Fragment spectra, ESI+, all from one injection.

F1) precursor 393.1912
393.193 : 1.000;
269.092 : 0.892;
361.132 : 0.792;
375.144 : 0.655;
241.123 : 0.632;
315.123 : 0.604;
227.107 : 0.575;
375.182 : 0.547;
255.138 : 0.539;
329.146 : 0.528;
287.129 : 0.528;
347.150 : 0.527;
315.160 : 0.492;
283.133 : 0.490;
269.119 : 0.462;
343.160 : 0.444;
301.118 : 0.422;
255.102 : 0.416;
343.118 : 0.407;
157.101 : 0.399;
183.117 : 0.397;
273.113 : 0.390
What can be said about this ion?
Ion formula C21H29O7+; adduct and structure open. Confidence 0.96. tR 370 s.
Assigned peaks: 393.193 precursor; 347.150 C19H23O6+ (C2H6O lost); 315.160 C19H23O4+ (C2H6O3 lost); 315.123 C18H19O5+ (C3H10O2 lost); 287.129 C17H19O4+; 283.133 C18H19O3+; 273.113 C16H17O4+; 255.138 C17H19O2+; 241.123 C16H17O2+; 227.107 C15H15O2+; 183.117 C14H15+; 157.101 C12H13+

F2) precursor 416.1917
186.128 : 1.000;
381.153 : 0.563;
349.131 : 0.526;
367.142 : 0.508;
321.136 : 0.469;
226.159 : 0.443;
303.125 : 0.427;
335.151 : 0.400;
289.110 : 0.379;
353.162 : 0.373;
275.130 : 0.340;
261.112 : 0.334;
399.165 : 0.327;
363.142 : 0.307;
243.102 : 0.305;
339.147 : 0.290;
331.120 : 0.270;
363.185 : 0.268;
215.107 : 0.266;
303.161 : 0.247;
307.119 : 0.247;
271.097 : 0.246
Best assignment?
Ion formula C19H30NO9+; adduct and structure open. This scan alone may not settle the call. tR 372 s.

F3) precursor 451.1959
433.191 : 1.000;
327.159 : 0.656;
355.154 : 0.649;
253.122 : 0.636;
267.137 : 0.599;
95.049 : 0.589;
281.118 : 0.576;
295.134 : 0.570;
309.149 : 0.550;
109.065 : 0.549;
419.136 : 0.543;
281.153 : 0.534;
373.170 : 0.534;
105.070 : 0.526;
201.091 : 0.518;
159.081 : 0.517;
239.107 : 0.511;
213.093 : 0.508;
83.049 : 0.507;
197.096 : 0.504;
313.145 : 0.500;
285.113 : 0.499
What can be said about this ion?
Likely formula C23H30O9 ([M+H]+, ion C23H31O9+). This scan alone may not settle the call. Confidence 0.76. tR 373 s.
Assigned peaks: 355.154 C21H23O5+ (C2H8O4 lost); 327.159 C20H23O4+; 313.145 C19H21O4+; 309.149 C20H21O3+; 285.113 C17H17O4+; 281.153 C19H21O2+; 253.122 C17H17O2+; 239.107 C16H15O2+; 201.091 C13H13O2+; 197.096 C14H13O+; 159.081 C11H11O+; 109.065 C7H9O+; 105.070 C8H9+; 95.049 C6H7O+; 83.049 C5H7O+

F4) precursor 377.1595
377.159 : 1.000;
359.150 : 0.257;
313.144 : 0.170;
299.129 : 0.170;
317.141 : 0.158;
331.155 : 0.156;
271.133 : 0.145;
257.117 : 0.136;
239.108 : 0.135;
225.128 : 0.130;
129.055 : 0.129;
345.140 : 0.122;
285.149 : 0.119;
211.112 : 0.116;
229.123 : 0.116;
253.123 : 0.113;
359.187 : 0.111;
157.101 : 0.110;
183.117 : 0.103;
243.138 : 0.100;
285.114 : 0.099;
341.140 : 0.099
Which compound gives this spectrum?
Likely formula C20H24O7 ([M+H]+, ion C20H25O7+). Confidence 0.84. tR 374 s.
Assigned peaks: 377.159 precursor; 359.150 C20H23O6+ (H2O lost); 331.155 C19H23O5+ (CH2O2 lost); 313.144 C19H21O4+ (CH2O2 + H2O lost); 285.149 C18H21O3+ (C2H4O4 lost); 271.133 C17H19O3+; 257.117 C16H17O3+; 253.123 C17H17O2+; 243.138 C16H19O2+; 229.123 C15H17O2+; 225.128 C16H17O+; 211.112 C15H15O+; 183.117 C14H15+; 157.101 C12H13+; 129.055 C6H9O3+

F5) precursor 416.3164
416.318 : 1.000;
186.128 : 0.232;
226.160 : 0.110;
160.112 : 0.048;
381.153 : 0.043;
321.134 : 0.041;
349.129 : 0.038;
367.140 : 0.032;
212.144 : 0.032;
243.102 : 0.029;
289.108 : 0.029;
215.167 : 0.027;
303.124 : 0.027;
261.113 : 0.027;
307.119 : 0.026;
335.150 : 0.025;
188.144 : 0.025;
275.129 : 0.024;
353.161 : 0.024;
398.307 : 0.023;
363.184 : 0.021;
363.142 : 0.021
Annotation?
Best ion formula, uncertain: C26H42NO3+. This scan alone may not settle the call. Confidence 0.74. tR 375 s.
Assigned peaks: 416.318 precursor; 226.160 C16H20N+; 215.167 C15H21N+•; 212.144 C15H18N+; 188.144 C13H18N+; 186.128 C13H16N+; 160.112 C11H14N+

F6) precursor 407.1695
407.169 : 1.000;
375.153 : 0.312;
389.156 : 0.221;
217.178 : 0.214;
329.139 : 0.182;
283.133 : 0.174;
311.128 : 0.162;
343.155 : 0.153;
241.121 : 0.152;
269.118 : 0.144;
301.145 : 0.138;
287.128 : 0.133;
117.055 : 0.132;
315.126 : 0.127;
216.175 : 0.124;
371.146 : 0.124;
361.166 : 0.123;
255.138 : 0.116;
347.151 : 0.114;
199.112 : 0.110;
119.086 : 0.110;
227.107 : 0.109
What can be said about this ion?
Ion formula C21H27O8+; adduct and structure open. This scan alone may not settle the call. Confidence 0.98. tR 378 s.
Assigned peaks: 407.169 precursor; 361.166 C20H25O6+ (CH2O2 lost); 343.155 C20H23O5+ (CH2O2 + H2O lost); 329.139 C19H21O5+ (C2H6O3 lost); 311.128 C19H19O4+ (C2H8O4 lost); 301.145 C18H21O4+; 287.128 C17H19O4+; 283.133 C18H19O3+; 269.118 C17H17O3+; 255.138 C17H19O2+; 227.107 C15H15O2+; 199.112 C14H15O+; 119.086 C9H11+; 117.055 C5H9O3+

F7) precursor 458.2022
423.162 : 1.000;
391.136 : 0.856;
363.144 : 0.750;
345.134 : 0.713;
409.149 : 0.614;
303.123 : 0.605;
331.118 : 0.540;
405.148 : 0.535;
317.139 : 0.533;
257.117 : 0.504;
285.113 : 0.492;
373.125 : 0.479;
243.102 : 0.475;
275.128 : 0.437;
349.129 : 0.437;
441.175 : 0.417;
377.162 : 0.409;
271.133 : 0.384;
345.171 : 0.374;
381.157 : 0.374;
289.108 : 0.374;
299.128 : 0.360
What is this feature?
Likely formula C21H28O10 ([M+NH4]+, ion C21H32NO10+). Confidence 0.94. tR 380 s.
Assigned peaks: 409.149 C20H25O9+ (CH7NO lost); 363.144 C19H23O7+ (C2H9NO3 lost); 349.129 C18H21O7+; 345.171 C20H25O5+; 345.134 C19H21O6+; 331.118 C18H19O6+; 317.139 C18H21O5+; 299.128 C18H19O4+; 275.128 C16H19O4+; 243.102 C15H15O3+

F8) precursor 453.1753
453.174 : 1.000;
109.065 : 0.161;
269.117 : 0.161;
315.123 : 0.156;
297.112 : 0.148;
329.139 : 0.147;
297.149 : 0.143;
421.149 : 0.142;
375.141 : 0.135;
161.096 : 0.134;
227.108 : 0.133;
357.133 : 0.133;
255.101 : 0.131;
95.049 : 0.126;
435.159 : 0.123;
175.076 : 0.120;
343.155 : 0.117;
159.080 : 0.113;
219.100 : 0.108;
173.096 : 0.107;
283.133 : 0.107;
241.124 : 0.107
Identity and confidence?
Best ion formula, uncertain: C22H29O10+. Confidence 0.57. tR 380 s.
Candidates for C22H28O10 [M+H]+, with the chance of each: C=C1CC(OC(=O)C(=CCO)CO)C2C(=C)C(=O)OC2C=C(C)C(OC(C)=O)CC1OO, p=0.14; something else, p=0.86
Assigned peaks: 453.174 precursor; 421.149 C21H25O9+ (CH4O lost); 343.155 C20H23O5+; 329.139 C19H21O5+; 315.123 C18H19O5+; 297.149 C19H21O3+; 283.133 C18H19O3+; 269.117 C17H17O3+; 255.101 C16H15O3+; 241.124 C16H17O2+; 227.108 C15H15O2+; 175.076 C11H11O2+; 173.096 C12H13O+; 161.096 C11H13O+; 159.080 C11H11O+; 109.065 C7H9O+; 95.049 C6H7O+

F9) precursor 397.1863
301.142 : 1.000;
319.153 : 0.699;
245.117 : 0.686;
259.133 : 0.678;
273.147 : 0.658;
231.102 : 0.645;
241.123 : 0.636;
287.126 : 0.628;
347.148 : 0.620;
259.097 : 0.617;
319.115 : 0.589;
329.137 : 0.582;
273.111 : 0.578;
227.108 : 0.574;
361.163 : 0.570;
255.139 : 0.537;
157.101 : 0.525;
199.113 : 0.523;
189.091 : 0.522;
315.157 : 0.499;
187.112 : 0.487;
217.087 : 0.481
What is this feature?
Ion formula C20H29O8+; adduct and structure open. This scan alone may not settle the call. tR 382 s.

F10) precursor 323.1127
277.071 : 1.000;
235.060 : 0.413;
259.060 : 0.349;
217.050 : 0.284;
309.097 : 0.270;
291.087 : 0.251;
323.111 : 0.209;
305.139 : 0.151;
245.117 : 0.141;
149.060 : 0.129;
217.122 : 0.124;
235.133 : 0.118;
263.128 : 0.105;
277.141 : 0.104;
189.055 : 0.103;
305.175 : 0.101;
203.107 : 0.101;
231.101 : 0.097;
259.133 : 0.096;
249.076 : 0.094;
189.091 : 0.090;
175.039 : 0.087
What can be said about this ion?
Likely formula C16H18O7 ([M+H]+, ion C16H19O7+). Confidence 0.86. tR 383 s.
Assigned peaks: 323.111 precursor; 309.097 C15H17O7+ (CH2 lost); 291.087 C15H15O6+ (CH4O lost); 277.071 C14H13O6+ (C2H6O lost); 259.060 C14H11O5+ (C2H8O2 lost); 249.076 C13H13O5+ (C3H6O2 lost); 245.117 C15H17O3+ (CH2O4 lost); 235.133 C14H19O3+ (C2O4 lost); 235.060 C12H11O5+ (C4H8O2 lost); 231.101 C14H15O3+ (C2H4O4 lost); 217.122 C14H17O2+; 217.050 C12H9O4+; 203.107 C13H15O2+; 189.091 C12H13O2+; 189.055 C11H9O3+; 175.039 C10H7O3+; 149.060 C9H9O2+

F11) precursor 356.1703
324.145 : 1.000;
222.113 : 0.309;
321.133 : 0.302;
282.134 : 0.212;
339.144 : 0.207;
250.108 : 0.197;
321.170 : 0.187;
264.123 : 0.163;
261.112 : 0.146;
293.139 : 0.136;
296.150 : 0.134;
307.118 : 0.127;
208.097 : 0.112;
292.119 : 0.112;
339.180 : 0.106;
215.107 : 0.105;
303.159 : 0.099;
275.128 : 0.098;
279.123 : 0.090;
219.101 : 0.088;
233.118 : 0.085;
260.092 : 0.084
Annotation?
Losses from the precursor: NH3 to 339.144, CH4O to 324.145, H2O + NH3 to 321.133, C2H4O2 to 296.150. Ranked ion formulas (unconfirmed): C17H26NO7+ 0.88. Top candidate: [M+NH4]+ of C17H22O7. If C17H26NO7+: assigned ions: 339.144 C17H23O7+, 324.145 C16H22NO6+, 321.133 C17H21O6+, 307.118 C16H19O6+, 296.150 C15H22NO5+, 293.139 C16H21O5+, 292.119 C15H18NO5+, 282.134 C14H20NO5+, 279.123 C15H19O5+, 275.128 C16H19O4+, 264.123 C14H18NO4+, 261.112 C15H17O4+, 260.092 C14H14NO4+, 250.108 C13H16NO4+, 233.118 C14H17O3+, 222.113 C12H16NO3+, 219.101 C13H15O3+, 215.107 C14H15O2+, 208.097 C11H14NO3+. tR 383 s.

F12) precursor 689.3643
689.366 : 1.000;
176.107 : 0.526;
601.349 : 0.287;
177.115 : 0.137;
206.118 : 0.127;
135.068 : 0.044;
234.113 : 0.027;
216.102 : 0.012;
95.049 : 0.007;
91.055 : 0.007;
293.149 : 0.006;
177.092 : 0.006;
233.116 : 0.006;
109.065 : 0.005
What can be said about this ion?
Ranked ion formulas (unconfirmed): C36H53N2O11+ 0.19. tR 384 s.

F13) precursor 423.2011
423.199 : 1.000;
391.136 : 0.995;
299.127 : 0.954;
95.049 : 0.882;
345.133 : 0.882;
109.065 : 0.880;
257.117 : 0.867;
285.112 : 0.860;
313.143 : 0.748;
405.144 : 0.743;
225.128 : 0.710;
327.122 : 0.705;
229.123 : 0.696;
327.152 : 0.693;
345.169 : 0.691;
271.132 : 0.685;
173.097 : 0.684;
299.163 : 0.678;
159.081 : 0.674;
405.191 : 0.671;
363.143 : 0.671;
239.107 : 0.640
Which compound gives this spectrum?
Likely calcium adduct ion: CaC16H35N2O8+. Confidence 0.58. tR 391 s.

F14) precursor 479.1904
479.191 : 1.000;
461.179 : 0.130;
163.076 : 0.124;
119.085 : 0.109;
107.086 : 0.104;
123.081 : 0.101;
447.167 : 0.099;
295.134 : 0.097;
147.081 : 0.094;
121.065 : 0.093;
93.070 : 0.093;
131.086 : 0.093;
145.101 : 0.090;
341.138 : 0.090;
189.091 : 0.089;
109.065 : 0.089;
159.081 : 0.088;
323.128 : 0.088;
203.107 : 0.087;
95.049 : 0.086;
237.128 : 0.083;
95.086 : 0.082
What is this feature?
Best ion formula, uncertain: C24H31O10+. This scan alone may not settle the call. Confidence 0.74. tR 394 s.
Assigned peaks: 479.191 precursor; 447.167 C23H27O9+ (CH4O lost); 341.138 C20H21O5+; 295.134 C19H19O3+; 237.128 C17H17O+; 203.107 C13H15O2+; 189.091 C12H13O2+; 163.076 C10H11O2+; 159.081 C11H11O+; 147.081 C10H11O+; 145.101 C11H13+; 131.086 C10H11+; 123.081 C8H11O+; 121.065 C8H9O+; 119.085 C9H11+; 109.065 C7H9O+; 107.086 C8H11+; 95.086 C7H11+; 95.049 C6H7O+; 93.070 C7H9+

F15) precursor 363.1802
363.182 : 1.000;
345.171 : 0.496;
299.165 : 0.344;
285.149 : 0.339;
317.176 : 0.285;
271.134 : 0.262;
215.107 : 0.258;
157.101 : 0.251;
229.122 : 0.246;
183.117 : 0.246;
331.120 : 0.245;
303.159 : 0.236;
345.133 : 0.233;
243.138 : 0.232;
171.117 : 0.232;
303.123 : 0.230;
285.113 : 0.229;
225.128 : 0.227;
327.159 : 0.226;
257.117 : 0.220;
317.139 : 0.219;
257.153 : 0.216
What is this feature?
Likely formula C20H26O6 ([M+H]+, ion C20H27O6+). This scan alone may not settle the call. Confidence 0.85. tR 395 s.
Assigned peaks: 363.182 precursor; 345.171 C20H25O5+ (H2O lost); 327.159 C20H23O4+ (2 H2O lost); 317.176 C19H25O4+ (CH2O2 lost); 317.139 C18H21O5+ (C2H6O lost); 303.159 C18H23O4+ (C2H4O2 lost); 303.123 C17H19O5+ (C3H8O lost); 299.165 C19H23O3+ (CH2O2 + H2O lost); 285.149 C18H21O3+ (C2H6O3 lost); 285.113 C17H17O4+ (C3H10O2 lost); 271.134 C17H19O3+ (C3H8O3 lost); 257.117 C16H17O3+; 243.138 C16H19O2+; 229.122 C15H17O2+; 225.128 C16H17O+; 215.107 C14H15O2+; 183.117 C14H15+; 171.117 C13H15+; 157.101 C12H13+

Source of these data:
Source given for the study: environmental samples
MS platform: Q Exactive
Run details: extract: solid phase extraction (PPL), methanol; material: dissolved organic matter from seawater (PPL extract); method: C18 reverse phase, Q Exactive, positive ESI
Study: Lab ETNP 2017 and 2018
